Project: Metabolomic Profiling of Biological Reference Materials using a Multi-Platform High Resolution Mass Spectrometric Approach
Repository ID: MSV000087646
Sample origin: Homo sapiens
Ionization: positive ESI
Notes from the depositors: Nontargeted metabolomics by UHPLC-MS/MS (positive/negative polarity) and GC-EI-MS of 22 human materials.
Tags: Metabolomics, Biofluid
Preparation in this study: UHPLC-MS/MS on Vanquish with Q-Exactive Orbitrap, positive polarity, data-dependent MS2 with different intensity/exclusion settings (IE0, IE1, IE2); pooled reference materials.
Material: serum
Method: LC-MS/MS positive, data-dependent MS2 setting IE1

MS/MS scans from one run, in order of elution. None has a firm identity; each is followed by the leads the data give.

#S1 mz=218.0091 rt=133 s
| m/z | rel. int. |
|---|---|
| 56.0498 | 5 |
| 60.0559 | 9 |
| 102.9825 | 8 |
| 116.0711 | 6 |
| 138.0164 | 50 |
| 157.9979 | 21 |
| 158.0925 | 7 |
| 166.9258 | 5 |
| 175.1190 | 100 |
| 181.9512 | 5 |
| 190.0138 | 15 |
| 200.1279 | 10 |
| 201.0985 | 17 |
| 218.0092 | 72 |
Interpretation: Composition C5H9NNaO5S+; not identified further. A better scan would help confirm this.

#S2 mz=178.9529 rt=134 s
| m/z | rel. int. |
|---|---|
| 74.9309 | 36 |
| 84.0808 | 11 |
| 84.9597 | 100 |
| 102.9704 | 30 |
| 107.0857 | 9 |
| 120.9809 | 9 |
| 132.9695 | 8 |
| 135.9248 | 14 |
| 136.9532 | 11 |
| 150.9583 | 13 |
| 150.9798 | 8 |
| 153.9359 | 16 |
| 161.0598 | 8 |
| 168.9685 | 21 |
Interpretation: Reads as inorganic or metal-containing ion. Estimated probability 0.80.

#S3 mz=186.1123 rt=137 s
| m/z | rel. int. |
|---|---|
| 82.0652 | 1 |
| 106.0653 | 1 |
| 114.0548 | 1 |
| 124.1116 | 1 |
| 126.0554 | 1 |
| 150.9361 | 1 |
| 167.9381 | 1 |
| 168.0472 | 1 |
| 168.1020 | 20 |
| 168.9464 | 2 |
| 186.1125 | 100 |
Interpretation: [M+H]+ of C9H15NO3, probably Ecgonine, CN1C2CCC1C(C(=O)O)C(O)C2. Class: Tropane alkaloids. Estimated probability 0.72.
Structure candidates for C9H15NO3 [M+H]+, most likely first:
Ecgonine, CN1C2CCC1C(C(=O)O)C(O)C2, p=0.72
none of these, p=0.28
Peaks:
82.0652 C5H8N+
106.0653 C7H8N+ (loss of C2H8O3)
124.1116 C8H14N+ (loss of CH2O3)
126.0554 C6H8NO2+ (loss of C3H8O)
168.1020 C9H14NO2+ (loss of H2O)
186.1125 C9H16NO3+ (precursor)

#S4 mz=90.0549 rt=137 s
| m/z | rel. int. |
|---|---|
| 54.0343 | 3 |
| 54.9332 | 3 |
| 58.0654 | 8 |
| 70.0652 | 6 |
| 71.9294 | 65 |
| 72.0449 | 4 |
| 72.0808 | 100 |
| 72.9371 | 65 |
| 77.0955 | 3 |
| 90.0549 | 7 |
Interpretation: Tentative composition C3H8NO2+. Much of the strong signal is not assigned to this ion.

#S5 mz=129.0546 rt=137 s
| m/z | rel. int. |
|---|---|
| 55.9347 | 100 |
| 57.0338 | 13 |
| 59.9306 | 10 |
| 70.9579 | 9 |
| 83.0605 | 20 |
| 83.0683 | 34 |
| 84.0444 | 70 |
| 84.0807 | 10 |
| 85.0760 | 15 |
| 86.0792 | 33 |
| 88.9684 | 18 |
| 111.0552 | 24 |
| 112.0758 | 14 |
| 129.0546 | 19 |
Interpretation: Small ions: 84.0444 C4H6NO+, 83.0605 C4H7N2+, 57.0338 C3H5O+.

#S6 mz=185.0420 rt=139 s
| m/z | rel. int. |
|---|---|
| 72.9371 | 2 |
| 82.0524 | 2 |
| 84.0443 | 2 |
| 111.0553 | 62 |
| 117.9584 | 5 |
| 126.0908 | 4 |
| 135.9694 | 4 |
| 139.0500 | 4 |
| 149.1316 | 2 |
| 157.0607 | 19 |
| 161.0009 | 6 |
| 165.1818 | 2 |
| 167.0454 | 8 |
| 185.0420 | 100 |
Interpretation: Tentative composition C6H10NaO5+. A better scan would help confirm this.

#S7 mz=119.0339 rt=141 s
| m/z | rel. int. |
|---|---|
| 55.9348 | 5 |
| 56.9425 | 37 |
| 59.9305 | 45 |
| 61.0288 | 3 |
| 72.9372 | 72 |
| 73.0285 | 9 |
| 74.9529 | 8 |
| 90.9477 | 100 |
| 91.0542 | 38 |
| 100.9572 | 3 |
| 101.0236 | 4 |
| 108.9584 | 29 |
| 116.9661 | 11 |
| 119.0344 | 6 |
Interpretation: C4H7O4+; most likely C4H6O4 as [M+H]+. No structure assigned. Much of the strong signal is not assigned to this ion.

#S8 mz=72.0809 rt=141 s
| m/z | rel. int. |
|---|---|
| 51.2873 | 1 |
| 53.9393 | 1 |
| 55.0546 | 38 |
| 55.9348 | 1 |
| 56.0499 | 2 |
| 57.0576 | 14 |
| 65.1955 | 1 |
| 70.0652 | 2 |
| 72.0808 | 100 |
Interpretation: C4H10N+; most likely C4H9N as [M+H]+. No structure assigned. Estimated probability 0.91.
Structure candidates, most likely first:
Pyrrolidine, C1CCNC1 as [M+H]+, p=0.37
1-amino-2-methylpropan-2-ol, CC(C)(O)CN as [M+H-H2O]+, p=0.05
none of these, p=0.58
Peaks:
55.0546 C4H7+ (loss of NH3)
56.0499 C3H6N+ (loss of CH4)
72.0808 C4H10N+ (precursor)

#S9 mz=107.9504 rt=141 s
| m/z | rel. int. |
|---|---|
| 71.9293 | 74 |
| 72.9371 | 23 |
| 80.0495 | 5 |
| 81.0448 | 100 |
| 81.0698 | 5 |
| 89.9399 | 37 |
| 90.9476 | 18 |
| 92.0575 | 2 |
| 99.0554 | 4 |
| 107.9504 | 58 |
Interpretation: Reads as inorganic or metal-containing ion. Estimated probability 0.80.

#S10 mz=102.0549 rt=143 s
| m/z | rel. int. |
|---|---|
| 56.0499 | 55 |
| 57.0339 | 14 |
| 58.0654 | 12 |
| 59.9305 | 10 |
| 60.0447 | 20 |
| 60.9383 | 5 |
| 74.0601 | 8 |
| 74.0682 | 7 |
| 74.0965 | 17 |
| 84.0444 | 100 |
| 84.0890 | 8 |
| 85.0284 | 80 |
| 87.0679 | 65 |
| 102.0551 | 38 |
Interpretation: Composition C4H8NO2+; not identified further. A better scan would help confirm this. Estimated probability 0.98.
Structure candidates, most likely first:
.gamma.-Amino-.beta.-hydroxybutyric acid, NCC(O)CC(=O)O as [M+H-H2O]+, p=0.21
4-aminooxolan-2-one, NC1COC(=O)C1 as [M+H]+, p=0.13
beta-Homoserine, NC(CO)CC(=O)O as [M+H-H2O]+, p=0.05
none of these, p=0.61
Peaks:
56.0499 C3H6N+ (loss of CH2O2)
57.0339 C3H5O+ (loss of CH3NO)
58.0654 C3H8N+ (loss of CO2)
60.0447 C2H6NO+ (loss of C2H2O)
74.0601 C3H8NO+ (loss of CO)
84.0444 C4H6NO+ (loss of H2O)
85.0284 C4H5O2+ (loss of NH3)
102.0551 C4H8NO2+ (precursor)

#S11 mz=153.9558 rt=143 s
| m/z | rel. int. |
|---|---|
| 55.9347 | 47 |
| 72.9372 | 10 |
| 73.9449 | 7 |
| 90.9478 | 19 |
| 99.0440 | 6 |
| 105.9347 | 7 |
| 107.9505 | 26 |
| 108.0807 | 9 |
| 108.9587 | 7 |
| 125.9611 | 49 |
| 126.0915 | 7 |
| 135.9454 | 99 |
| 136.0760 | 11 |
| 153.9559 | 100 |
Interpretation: Reads as iron adduct ion (FeC2H5NO2Na+). Estimated probability 0.97.

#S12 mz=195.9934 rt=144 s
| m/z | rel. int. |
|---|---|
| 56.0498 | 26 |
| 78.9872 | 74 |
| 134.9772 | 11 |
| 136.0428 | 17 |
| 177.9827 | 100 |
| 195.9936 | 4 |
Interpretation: Reads as inorganic or metal-containing ion. A better scan would help confirm this. Estimated probability 0.78.

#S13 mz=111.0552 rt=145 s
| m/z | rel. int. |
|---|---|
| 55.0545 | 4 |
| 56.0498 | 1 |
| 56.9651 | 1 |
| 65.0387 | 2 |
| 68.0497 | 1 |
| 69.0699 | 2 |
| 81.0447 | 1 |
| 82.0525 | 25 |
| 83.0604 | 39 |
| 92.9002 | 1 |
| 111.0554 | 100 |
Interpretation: [M+H]+ of C5H6N2O, probably Imidazole-4-acetaldehyde, O=CCc1c[nH]cn1. Class: Azoles. Estimated probability 0.81.
Structure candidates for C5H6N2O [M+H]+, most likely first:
Imidazole-4-acetaldehyde, O=CCc1c[nH]cn1, p=0.81
none of these, p=0.19
Peaks:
55.0545 C4H7+ (loss of CN2O)
83.0604 C4H7N2+ (loss of CO)
111.0554 C5H7N2O+ (precursor)

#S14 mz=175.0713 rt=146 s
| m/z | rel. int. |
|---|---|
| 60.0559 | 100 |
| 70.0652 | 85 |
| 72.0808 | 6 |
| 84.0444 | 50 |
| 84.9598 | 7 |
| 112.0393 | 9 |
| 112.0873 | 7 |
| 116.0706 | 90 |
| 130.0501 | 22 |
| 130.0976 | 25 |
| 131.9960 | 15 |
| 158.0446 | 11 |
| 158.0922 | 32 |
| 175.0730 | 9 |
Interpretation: Composition C6H11N2O4+; not identified further. A better scan would help confirm this. Estimated probability 0.95.
Peaks:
70.0652 C4H8N+
72.0808 C4H10N+
84.0444 C4H6NO+ (loss of C2H5NO3)
112.0393 C5H6NO2+ (loss of CH5NO2)
116.0706 C5H10NO2+ (loss of CHNO2)
130.0501 C5H8NO3+ (loss of CH3NO)
158.0446 C6H8NO4+ (loss of NH3)
175.0730 C6H11N2O4+ (precursor)

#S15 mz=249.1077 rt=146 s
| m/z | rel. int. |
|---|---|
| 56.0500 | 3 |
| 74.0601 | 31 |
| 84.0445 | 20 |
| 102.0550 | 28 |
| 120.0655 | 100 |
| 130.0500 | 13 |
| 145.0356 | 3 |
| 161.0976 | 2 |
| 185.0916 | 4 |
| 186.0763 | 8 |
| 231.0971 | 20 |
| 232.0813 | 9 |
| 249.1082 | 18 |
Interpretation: [M+H]+ of C9H16N2O6, probably gamma-glutamylthreonine, CC(O)C(NC(=O)CCC(N)C(=O)O)C(=O)O. Class: Carboxylic acids and derivatives. Estimated probability 0.77.
Structure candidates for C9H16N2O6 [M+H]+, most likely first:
gamma-glutamylthreonine, CC(O)C(NC(=O)CCC(N)C(=O)O)C(=O)O, p=0.77
none of these, p=0.23
Peaks:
74.0601 C3H8NO+
84.0445 C4H6NO+
102.0550 C4H8NO2+ from *CCC(N)C(=O)O
120.0655 C4H10NO3+ from *NC(C(=O)O)C(C)O
130.0500 C5H8NO3+ from *C(=O)CCC(N)C(=O)O
185.0916 C8H13N2O3+ (loss of CH2O2 + H2O)
186.0763 C8H12NO4+ (loss of CH5NO2)
231.0971 C9H15N2O5+ (loss of H2O)
232.0813 C9H14NO6+ (loss of NH3)
249.1082 C9H17N2O6+ (precursor)

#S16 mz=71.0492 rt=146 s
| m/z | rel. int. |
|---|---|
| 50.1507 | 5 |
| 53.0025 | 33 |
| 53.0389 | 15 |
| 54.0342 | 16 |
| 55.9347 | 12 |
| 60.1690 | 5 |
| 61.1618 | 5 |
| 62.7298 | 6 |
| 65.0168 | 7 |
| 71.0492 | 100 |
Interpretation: Tentative composition C4H7O+.

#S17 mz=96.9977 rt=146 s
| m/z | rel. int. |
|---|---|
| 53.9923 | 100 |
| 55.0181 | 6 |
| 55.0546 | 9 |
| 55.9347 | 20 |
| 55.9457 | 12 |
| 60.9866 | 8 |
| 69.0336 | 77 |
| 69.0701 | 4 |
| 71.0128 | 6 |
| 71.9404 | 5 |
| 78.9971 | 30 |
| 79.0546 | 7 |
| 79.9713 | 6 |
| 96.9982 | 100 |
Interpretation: Precursor loses HNCO to 53.9923.

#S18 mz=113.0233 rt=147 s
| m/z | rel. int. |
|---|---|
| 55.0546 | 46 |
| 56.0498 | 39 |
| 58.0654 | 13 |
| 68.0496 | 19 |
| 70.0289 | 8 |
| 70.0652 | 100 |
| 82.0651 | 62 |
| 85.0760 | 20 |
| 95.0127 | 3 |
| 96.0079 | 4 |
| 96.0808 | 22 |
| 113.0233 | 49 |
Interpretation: Unassigned.

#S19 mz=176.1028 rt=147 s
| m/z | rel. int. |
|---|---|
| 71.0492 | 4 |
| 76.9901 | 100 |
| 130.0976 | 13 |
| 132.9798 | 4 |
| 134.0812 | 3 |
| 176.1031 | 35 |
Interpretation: Composition C6H14N3O3+; not identified further. Much of the strong signal is not assigned to this ion.

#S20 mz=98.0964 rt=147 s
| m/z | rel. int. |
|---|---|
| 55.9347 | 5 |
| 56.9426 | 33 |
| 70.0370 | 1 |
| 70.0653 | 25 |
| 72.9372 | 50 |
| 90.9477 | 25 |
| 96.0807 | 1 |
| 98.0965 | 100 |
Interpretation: Composition C6H12N+; not identified further.

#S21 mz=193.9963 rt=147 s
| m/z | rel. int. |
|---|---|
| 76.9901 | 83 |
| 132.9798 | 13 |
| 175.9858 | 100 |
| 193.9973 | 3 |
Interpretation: Precursor loses H2O to 175.9858. Ranked ion formulas (unconfirmed): C4H5ClN3O4+ (82% of fragment height).

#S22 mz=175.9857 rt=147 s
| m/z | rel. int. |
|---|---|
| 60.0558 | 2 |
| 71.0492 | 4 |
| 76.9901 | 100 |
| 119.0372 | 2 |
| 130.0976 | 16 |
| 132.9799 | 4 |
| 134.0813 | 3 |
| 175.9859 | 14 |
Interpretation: Ranked ion formulas (unconfirmed): C3H3N3O4P+ (53% of fragment height); C4H3ClN3O3+ (53% of fragment height).

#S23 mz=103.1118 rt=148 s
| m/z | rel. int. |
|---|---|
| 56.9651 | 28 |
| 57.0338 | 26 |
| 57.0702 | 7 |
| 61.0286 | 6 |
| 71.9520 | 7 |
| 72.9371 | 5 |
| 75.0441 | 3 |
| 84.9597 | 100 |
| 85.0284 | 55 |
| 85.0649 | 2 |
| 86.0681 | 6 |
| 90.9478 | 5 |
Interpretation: C6H15O+; most likely C6H14O as [M+H]+. No structure assigned. Much of the strong signal is not assigned to this ion.

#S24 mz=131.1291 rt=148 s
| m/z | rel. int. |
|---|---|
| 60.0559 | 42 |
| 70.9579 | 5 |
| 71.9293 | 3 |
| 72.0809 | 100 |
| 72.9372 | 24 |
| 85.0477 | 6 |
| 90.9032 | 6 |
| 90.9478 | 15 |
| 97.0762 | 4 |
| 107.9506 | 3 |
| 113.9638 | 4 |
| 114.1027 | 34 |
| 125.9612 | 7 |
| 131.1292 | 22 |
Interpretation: [M+H]+ of C5H14N4; best candidate, uncertain: Agmatine, N=C(N)NCCCCN. Class: Organonitrogen compounds. A better scan would help confirm this. Estimated probability 0.60.
Structure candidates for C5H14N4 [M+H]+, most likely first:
Agmatine, N=C(N)NCCCCN, p=0.60
none of these, p=0.40
Peaks:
72.0809 C4H10N+ (loss of CH5N3)
114.1027 C5H12N3+ (loss of NH3)
131.1292 C5H15N4+ (precursor)

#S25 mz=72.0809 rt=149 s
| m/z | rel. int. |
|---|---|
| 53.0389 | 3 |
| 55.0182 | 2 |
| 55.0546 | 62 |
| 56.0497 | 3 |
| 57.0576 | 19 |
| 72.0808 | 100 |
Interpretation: Tentative composition C4H10N+. Possibly formed in the source. Estimated probability 0.87.
Peaks:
55.0546 C4H7+ (loss of NH3)
56.0497 C3H6N+ (loss of CH4)
72.0808 C4H10N+ (precursor)

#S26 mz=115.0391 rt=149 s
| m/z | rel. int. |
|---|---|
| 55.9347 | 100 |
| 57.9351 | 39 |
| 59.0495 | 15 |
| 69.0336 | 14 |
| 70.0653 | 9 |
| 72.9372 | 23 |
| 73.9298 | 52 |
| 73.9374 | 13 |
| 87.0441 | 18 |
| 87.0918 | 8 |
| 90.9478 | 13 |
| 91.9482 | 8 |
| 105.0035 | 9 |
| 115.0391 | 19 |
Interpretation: C5H7O3+; most likely C5H6O3 as [M+H]+. No structure assigned. Much of the strong signal is not assigned to this ion.

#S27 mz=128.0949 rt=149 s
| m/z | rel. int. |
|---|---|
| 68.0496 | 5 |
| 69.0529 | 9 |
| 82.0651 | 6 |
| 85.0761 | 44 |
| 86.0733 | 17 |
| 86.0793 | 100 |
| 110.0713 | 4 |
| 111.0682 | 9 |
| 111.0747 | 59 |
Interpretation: Small ions: 85.0761 C4H9N2+, 82.0651 C5H8N+, 68.0496 C4H6N+.

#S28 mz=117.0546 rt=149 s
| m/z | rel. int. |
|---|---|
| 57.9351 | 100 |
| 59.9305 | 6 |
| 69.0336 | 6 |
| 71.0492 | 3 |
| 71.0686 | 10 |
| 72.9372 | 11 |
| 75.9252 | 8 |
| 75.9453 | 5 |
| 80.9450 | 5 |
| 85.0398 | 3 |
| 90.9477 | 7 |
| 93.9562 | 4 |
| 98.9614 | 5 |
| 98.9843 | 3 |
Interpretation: C5H9O3+; most likely C5H8O3 as [M+H]+. No structure assigned.

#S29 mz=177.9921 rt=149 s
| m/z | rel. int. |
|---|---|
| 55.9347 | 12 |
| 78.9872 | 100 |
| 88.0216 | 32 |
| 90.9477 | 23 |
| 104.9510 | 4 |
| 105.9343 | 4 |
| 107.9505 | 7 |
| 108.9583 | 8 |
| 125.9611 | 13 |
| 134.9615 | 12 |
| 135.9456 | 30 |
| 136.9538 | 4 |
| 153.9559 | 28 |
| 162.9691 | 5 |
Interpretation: Reads as inorganic or metal-containing ion. Estimated probability 0.80.
